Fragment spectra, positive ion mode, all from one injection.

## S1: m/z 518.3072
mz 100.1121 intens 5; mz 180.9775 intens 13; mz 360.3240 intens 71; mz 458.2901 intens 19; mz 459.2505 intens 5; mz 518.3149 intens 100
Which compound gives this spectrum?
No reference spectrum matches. No confident formula. Precursor loses C2H4O2 to 458.2901. Small ions: 100.1121 C6H14N+. Elutes at 4.5 min.

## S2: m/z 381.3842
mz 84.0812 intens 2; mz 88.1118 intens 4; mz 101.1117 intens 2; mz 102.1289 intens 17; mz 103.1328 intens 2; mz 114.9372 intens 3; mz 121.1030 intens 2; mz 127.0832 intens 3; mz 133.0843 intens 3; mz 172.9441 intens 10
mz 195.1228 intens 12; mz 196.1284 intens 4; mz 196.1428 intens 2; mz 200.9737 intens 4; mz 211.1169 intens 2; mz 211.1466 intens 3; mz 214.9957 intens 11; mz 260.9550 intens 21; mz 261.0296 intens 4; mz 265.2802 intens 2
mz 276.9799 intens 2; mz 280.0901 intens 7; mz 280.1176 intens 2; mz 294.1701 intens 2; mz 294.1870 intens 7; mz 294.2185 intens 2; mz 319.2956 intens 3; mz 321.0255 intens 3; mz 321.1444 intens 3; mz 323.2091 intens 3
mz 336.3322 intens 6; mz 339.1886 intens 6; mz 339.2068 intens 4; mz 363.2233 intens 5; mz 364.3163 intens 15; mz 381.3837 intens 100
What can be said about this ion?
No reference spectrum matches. No confident formula. Small ions: 88.1118 C5H14N+, 84.0812 C5H10N+. Elutes at 3.9 min.

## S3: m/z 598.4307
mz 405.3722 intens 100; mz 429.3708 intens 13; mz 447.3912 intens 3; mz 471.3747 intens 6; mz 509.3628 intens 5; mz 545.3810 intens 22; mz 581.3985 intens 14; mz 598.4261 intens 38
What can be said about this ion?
Tentative composition C33H60NO8+. This scan alone may not settle the call. Confidence 0.62. Elutes at 3.8 min.
Peaks: 598.4261 C33H60NO8+ (precursor); 509.3628 C33H49O4+ (H11NO4 lost); 405.3722 C27H49O2+
Candidates for C33H56O8 [M+NH4]+, with the chance of each: CCCCCCCCCCCCCCCCCCCCCc1cc(O)cc(OC2OC(C(=O)O)C(O)C(O)C2O)c1 (in silico) 0.12; none of these 0.88

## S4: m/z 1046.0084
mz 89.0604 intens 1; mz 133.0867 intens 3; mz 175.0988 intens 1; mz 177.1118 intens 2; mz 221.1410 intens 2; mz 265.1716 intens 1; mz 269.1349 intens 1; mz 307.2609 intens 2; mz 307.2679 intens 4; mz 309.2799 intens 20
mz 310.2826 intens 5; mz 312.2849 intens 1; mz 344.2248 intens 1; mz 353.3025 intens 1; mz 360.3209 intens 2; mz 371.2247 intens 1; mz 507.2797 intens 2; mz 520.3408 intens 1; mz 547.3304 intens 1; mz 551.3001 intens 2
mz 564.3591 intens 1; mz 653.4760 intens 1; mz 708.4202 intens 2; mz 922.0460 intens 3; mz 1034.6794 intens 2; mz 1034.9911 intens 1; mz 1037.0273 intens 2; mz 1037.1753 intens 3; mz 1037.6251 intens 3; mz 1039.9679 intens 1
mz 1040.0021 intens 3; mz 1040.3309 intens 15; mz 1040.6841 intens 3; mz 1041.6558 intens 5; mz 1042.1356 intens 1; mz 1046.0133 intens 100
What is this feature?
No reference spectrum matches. No confident formula. Small ions: 133.0867 C6H13O3+, 89.0604 C4H9O2+. Commonly read as 133.0867 (polyethylene glycol unit), though other structures fit. Elutes at 4.4 min.

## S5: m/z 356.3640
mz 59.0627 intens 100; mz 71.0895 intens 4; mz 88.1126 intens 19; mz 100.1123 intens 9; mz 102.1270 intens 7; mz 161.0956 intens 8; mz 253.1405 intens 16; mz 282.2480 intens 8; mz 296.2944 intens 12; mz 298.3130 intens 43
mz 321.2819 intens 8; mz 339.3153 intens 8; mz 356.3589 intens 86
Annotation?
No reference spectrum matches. No confident formula. Small ions: 102.1270 C6H16N+, 100.1123 C6H14N+, 88.1126 C5H14N+. Elutes at 3.6 min.

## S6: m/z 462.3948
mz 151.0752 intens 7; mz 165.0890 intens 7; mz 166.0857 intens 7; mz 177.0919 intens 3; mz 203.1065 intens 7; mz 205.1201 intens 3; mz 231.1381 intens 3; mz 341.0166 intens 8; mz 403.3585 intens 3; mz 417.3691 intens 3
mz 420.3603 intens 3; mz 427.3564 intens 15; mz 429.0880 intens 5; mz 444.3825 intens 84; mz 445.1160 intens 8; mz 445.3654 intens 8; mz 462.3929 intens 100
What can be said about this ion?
Tentative composition C29H52NO3+. Confidence 0.67. Elutes at 4.1 min.
Peaks: 462.3929 C29H52NO3+ (precursor); 444.3825 C29H50NO2+ (H2O lost); 427.3564 C29H47O2+ (H2O + NH3 lost); 203.1065 C13H15O2+; 166.0857 C9H12NO2+; 151.0752 C9H11O2+

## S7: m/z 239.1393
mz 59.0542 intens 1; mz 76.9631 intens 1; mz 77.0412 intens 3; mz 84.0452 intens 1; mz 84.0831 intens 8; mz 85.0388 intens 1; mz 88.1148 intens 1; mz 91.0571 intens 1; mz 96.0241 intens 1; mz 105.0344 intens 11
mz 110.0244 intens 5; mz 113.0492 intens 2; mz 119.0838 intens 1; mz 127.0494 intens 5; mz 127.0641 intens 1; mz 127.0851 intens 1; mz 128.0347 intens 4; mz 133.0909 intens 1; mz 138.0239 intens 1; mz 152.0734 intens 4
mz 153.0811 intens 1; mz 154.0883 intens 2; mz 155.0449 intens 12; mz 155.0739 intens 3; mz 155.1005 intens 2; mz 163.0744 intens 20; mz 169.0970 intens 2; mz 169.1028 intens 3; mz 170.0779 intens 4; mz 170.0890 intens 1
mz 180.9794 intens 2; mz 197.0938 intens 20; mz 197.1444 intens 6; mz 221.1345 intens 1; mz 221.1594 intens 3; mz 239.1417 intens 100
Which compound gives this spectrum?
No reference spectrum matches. No confident formula. Precursor loses C3H6 to 197.0938. Small ions: 155.0449 C6H7N2O3+, 128.0347 C5H6NO3+, 110.0244 C5H4NO2+, 84.0452 C4H6NO+. Elutes at 3.7 min.

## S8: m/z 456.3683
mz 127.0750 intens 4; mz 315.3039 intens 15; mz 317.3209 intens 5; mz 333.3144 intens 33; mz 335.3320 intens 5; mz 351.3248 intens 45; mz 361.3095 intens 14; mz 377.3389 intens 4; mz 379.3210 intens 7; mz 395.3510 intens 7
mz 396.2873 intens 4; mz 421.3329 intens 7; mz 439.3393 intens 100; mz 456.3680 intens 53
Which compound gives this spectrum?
C26H50NO5+; most likely C26H46O5 as [M+NH4]+. No structure assigned. Class: Fatty Acyls. Confidence 0.99. Elutes at 4.0 min.
Peaks: 456.3680 C26H50NO5+ (precursor); 421.3329 C26H45O4+ (H2O + NH3 lost); 395.3510 C25H47O3+ (CH3NO2 lost); 379.3210 C24H43O3+ (C2H7NO2 lost); 361.3095 C24H41O2+ (C2H9NO3 lost); 351.3248 C23H43O2+; 335.3320 C23H43O+; 333.3144 C23H41O+; 317.3209 C23H41+; 315.3039 C23H39+
Candidates for C26H46O5 [M+NH4]+, with the chance of each: CCCCCCCCCCCCCCCCCC=C1CC(CO)(COC(C)=O)OC1=O 0.46; none of these 0.54

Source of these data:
Organism or sample type: Rattus norvegicus
Material: plasma
Method: RP LC-QTOF
Sex: Male
Treatment: untrained control
Time: 126 week of age
Strain: high capacity runner (HCR)
Data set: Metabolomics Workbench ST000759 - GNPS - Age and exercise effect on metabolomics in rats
